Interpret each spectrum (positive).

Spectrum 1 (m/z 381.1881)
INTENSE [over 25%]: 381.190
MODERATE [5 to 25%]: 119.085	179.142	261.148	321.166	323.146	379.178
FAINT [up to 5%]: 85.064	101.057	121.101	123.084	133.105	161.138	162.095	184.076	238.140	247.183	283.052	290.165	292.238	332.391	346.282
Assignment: Composition C18H30NaO7+; not identified further. This scan alone may not settle the call. RT = 4.8 min

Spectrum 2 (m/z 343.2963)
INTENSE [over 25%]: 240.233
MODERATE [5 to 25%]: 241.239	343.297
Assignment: Tentative composition C19H39N2O3+. RT = 4.7 min

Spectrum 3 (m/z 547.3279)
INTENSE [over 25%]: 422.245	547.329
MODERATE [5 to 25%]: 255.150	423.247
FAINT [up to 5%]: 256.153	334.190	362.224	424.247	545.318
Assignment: C32H43N4O4+; most likely C32H42N4O4 as [M+H]+. No structure assigned. Class: Tetrapyrroles and derivatives. RT = 4.7 min.
Peak formulas, by exact mass: 547.329: C32H43N4O4+ precursor | 422.245: C27H34O4+• | 334.190: C21H24N3O+ | 255.150: C16H19N2O+

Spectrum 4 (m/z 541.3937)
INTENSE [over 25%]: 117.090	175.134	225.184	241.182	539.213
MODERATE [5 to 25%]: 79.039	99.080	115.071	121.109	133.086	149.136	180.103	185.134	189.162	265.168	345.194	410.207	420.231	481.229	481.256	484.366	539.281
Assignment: Composition C27H57O10+; not identified further. This scan alone may not settle the call. Much of the strong signal is not assigned to this ion. RT = 4.7 min

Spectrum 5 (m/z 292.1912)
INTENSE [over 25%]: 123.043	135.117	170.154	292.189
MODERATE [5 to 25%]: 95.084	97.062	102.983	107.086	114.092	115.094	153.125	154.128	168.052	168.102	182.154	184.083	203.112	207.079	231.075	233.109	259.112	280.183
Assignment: Tentative composition C17H26NO3+. This scan alone may not settle the call. RT = 4.7 min.
Chance of each structure for C17H25NO3 [M+H]+: N-[(3,4-dihydroxyphenyl)methyl]-8-methylnon-6-enamide, CC(C)C=CCCCCC(=O)NCc1ccc(O)c(O)c1 (0.11) | C=C(C)CCCCCCC(=O)NCc1ccc(O)c(O)c1 (in silico) (0.03) | none of these (0.86)
Peak formulas, by exact mass: 292.189: C17H26NO3+ precursor | 182.154: C11H20NO+ | 170.154: C10H20NO+ | 168.102: C9H14NO2+ | 135.117: C10H15+ | 123.043: C7H7O2+ | 95.084: C7H11+

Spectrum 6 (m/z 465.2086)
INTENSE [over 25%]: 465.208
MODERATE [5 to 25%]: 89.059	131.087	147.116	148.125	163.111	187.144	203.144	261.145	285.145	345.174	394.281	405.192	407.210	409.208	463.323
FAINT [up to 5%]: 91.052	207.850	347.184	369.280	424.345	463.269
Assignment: Tentative composition C22H34NaO9+. This scan alone may not settle the call. RT = 4.8 min

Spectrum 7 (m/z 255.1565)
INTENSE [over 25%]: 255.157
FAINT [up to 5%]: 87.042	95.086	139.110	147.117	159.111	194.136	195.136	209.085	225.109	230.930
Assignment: Tentative composition C12H24NaO4+. RT = 4.7 min

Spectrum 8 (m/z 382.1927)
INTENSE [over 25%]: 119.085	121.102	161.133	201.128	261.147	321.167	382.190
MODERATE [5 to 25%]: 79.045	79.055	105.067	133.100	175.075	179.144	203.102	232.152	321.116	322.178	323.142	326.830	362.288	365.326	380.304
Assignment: Tentative composition C18H30NaO7+. What was isolated is the M+1 isotope of that ion. RT = 4.7 min

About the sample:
Source: Homo sapiens
MS platform: maXis
Study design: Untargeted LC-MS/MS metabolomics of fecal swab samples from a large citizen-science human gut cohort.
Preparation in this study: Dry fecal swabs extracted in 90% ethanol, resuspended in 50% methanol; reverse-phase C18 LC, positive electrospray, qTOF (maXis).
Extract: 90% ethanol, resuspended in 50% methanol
Clinical group: unhealthy (not otherwise specified)
Material: feces
Dataset: AmericanGut3K dataset
Keywords: Fecal
